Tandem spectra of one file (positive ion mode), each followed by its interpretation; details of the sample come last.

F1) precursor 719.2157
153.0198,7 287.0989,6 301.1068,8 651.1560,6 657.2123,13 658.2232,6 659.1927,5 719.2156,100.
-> The ion is C32H40NaO17+. Another ion of the same compound would help confirm this. Retention time: 275 s.

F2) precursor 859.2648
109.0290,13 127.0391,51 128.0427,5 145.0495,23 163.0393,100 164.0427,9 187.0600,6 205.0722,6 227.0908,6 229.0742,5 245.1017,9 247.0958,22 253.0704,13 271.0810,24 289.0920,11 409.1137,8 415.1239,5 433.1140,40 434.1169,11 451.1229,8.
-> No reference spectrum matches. No formula scored well. Low-mass fragments fit 127.0391 C6H7O3+, 109.0290 C6H5O2+. Retention time: 277 s.

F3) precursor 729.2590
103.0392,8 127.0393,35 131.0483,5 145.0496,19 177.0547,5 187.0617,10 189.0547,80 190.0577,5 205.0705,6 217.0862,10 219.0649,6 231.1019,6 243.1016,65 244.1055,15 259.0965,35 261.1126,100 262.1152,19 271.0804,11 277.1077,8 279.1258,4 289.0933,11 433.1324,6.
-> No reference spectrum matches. No formula scored well. Low-mass fragments fit 127.0393 C6H7O3+, 103.0392 C4H7O3+. Retention time: 270 s.

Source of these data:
Source given for the study: food metagenome
Mass spectrometer: maXis
Study design: Untargeted LC-MS/MS profiling of many fruit, vegetable and mixed food items from the Global FoodOmics project, each extracted with ethanol. The design is a catalogue of different foods, with blanks and standard mixes.
Preparation in this study: Standard ethanol extraction of food; C18 reversed-phase UHPLC, Bruker maXis Impact QTOF, positive polarity LC-MS/MS.
Material: Grapefruit_peel
Extract: ethanol
Method: C18 UHPLC, positive mode, maXis Impact
Data set: GFOP - Food - plate26 fruit/veg mixed
